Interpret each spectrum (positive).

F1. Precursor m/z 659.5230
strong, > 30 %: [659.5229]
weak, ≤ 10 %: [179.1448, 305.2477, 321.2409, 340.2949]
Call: Ion formula probably C39H72NaO6+. This scan alone may not settle the call. tR 11.5 min.

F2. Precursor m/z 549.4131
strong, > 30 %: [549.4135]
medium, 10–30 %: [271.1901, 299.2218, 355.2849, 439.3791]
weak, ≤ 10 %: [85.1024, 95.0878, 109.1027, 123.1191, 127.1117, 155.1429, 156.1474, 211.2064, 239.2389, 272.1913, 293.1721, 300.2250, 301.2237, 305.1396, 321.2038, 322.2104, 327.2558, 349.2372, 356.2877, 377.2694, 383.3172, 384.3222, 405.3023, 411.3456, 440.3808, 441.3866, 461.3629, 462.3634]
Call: Ion formula probably C31H58NaO6+. tR 11.3 min.
Fragment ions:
  127.1117 = C8H15O+
  155.1429 = C10H19O+
  211.2064 = C14H27O+
  271.1901 = C15H27O4+
  293.1721 = C15H26NaO4+
  299.2218 = C17H31O4+
  321.2038 = C17H30NaO4+
  355.2849 = C21H39O4+
  383.3172 = C23H43O4+
  411.3456 = C23H48NaO4+
  439.3791 = C27H51O4+
  549.4135 = C31H58NaO6+ precursor

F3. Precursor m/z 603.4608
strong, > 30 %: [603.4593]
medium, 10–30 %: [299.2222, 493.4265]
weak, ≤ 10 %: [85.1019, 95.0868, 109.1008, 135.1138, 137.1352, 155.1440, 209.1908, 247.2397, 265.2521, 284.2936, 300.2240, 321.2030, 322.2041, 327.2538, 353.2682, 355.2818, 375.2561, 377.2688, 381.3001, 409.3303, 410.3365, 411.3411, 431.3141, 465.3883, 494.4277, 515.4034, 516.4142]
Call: Ion formula probably C35H64NaO6+. tR 11.9 min.
Fragment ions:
  85.1019 = C6H13+
  109.1008 = C8H13+
  155.1440 = C10H19O+
  209.1908 = C14H25O+
  265.2521 = C18H33O+
  299.2222 = C17H31O4+
  321.2030 = C17H30NaO4+
  327.2538 = C19H35O4+
  355.2818 = C19H40NaO4+
  377.2688 = C23H37O4+
  381.3001 = C23H41O4+
  431.3141 = C25H44NaO4+
  493.4265 = C31H57O4+
  603.4593 = C35H64NaO6+ precursor

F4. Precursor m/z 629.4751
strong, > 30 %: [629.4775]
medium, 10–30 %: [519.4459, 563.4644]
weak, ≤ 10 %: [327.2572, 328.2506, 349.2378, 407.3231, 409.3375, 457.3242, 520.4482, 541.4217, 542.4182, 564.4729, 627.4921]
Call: Ion formula C37H66NaO6+; adduct and structure open. This scan alone may not settle the call. tR 11.9 min.

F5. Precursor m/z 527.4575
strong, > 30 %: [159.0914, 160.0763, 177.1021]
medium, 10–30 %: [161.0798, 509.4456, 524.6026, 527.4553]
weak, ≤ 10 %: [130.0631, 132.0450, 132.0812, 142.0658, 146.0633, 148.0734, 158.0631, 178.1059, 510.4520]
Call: [M+H]+ of C34H58N2O2; probably N-lignoceroyl-5-hydroxytryptamide, CCCCCCCCCCCCCCCCCCCCCCCC(=O)NCCc1c[nH]c2ccc(O)cc12 or a near isomer. Class: Indoles and derivatives. tR 11.2 min.
Fragment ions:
  132.0450 = C8H6NO+
  132.0812 = C9H10N+
  159.0914 = C10H11N2+
  160.0763 = C10H10NO+
  177.1021 = C10H13N2O+
  509.4456 = C34H57N2O+
  527.4553 = C34H59N2O2+ precursor
Candidates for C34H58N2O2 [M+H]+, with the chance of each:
  79% N-lignoceroyl-5-hydroxytryptamide, CCCCCCCCCCCCCCCCCCCCCCCC(=O)NCCc1c[nH]c2ccc(O)cc12
  21% other

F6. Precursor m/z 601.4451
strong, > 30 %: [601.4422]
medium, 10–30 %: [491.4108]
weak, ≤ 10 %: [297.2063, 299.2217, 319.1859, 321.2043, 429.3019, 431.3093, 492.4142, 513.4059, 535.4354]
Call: Ion formula probably C35H62NaO6+. tR 11.4 min.
Fragment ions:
  297.2063 = C17H29O4+
  299.2217 = C17H31O4+
  321.2043 = C17H30NaO4+
  491.4108 = C31H55O4+
  601.4422 = C35H62NaO6+ precursor

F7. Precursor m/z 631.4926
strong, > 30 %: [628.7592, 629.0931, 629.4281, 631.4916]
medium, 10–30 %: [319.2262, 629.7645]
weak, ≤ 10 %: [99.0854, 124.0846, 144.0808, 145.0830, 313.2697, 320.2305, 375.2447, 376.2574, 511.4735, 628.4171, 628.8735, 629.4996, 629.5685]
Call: Ion formula probably C37H68NaO6+. Much of the strong signal is not assigned to this ion. tR 11.2 min.

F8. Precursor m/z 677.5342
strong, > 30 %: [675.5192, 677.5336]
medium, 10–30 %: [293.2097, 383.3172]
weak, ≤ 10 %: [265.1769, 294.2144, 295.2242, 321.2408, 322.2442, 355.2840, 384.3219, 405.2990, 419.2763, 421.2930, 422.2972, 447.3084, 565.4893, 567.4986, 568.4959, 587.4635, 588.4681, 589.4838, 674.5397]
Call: Ion formula probably C39H74NaO7+. tR 11.7 min.

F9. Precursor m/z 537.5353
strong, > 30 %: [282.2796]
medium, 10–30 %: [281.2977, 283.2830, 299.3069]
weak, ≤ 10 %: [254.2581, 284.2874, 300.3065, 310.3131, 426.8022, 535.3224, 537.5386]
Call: Tentatively N-[2-(hexadecanoylamino)ethyl]hexadecanamide, CCCCCCCCCCCCCCCC(=O)NCCNC(=O)CCCCCCCCCCCCCCC or a related isomer (C34H68N2O2, [M+H]+). Class: Fatty Acyls. This scan alone may not settle the call. tR 11.9 min.
Fragment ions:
  282.2796 = C18H36NO+
  299.3069 = C18H39N2O+
  537.5386 = C34H69N2O2+ precursor
Candidates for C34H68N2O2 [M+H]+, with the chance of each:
  60% N-[2-(hexadecanoylamino)ethyl]hexadecanamide, CCCCCCCCCCCCCCCC(=O)NCCNC(=O)CCCCCCCCCCCCCCC
  40% other

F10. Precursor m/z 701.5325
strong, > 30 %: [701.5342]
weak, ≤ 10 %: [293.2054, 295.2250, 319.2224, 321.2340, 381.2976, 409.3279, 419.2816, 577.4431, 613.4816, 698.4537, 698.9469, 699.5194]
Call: Ion formula probably C41H74NaO7+. This scan alone may not settle the call. tR 11.7 min.

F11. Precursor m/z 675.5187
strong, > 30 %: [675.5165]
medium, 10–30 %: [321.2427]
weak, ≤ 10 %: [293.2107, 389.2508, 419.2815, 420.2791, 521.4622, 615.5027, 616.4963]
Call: Ion formula probably C39H72NaO7+. This scan alone may not settle the call. tR 12.0 min.

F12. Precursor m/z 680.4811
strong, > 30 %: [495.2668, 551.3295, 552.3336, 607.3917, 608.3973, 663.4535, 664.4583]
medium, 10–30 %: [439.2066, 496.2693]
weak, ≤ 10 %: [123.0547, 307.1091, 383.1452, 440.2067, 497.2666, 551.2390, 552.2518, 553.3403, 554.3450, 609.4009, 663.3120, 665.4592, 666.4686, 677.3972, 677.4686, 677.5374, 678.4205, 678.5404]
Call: Likely Tris(2,4-di-tert-butylphenyl)phosphate, CC(C)(C)c1ccc(OP(=O)(Oc2ccc(C(C)(C)C)cc2C(C)(C)C)Oc2ccc(C(C)(C)C)cc2C(C)(C)C)c(C(C)(C)C)c1 (C42H63O4P, [M+NH4]+). Class: Organic phosphoric acids and derivatives. tR 11.8 min.
Fragment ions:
  495.2668 = C30H40O4P+
  551.3295 = C34H48O4P+
  607.3917 = C38H56O4P+
  663.4535 = C42H64O4P+
Candidates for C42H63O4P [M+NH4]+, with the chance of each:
  80% Tris(2,4-di-tert-butylphenyl)phosphate, CC(C)(C)c1ccc(OP(=O)(Oc2ccc(C(C)(C)C)cc2C(C)(C)C)Oc2ccc(C(C)(C)C)cc2C(C)(C)C)c(C(C)(C)C)c1
  20% other

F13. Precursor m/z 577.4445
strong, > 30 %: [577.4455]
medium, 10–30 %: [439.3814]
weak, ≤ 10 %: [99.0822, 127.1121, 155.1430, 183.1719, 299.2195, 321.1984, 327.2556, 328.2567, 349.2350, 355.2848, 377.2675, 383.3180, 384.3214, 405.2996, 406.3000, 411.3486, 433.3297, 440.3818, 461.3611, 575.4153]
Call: Ion formula C33H62NaO6+; adduct and structure open. Class: Glycerolipids. tR 11.7 min.
Fragment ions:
  127.1121 = C8H15O+
  155.1430 = C10H19O+
  299.2195 = C15H32NaO4+
  349.2350 = C19H34NaO4+
  355.2848 = C21H39O4+
  377.2675 = C21H38NaO4+
  405.2996 = C23H42NaO4+
  411.3486 = C25H47O4+
  433.3297 = C25H46NaO4+
  461.3611 = C27H50NaO4+
  577.4455 = C33H62NaO6+ precursor

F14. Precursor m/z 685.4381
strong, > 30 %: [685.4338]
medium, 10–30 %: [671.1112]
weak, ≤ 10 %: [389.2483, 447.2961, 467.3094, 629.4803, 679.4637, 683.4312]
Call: Ion formula probably C42H63NaO4P+. This ion alone may not settle the call. tR 11.9 min.

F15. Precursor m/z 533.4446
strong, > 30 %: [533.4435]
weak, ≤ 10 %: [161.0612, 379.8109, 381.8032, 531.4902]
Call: Ion formula C34H58N2NaO+; adduct and structure open. This ion alone may not settle the call. tR 11.2 min.

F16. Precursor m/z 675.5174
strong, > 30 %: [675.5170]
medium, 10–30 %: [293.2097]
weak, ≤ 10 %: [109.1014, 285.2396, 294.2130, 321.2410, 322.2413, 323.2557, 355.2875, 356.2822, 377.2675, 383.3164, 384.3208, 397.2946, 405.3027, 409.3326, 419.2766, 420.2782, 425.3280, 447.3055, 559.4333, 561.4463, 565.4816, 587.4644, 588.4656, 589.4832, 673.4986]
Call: Ion formula probably C39H72NaO7+. tR 11.6 min.
Fragment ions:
  109.1014 = C8H13+
  293.2097 = C16H30NaO3+
  321.2410 = C18H34NaO3+
  323.2557 = C18H36NaO3+
  377.2675 = C21H38NaO4+
  383.3164 = C23H43O4+
  409.3326 = C25H45O4+
  419.2766 = C23H40NaO5+
  425.3280 = C25H45O5+
  559.4333 = C33H60NaO5+
  587.4644 = C35H64NaO5+
  675.5170 = C39H72NaO7+ precursor

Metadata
Source given for the study: food metagenome
Instrument: maXis
Study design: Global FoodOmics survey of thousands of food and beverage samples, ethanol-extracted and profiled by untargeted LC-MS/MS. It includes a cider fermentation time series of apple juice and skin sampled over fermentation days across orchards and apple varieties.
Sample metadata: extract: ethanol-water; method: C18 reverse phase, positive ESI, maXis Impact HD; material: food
Project: GFOP - Food - Plate1-26;28
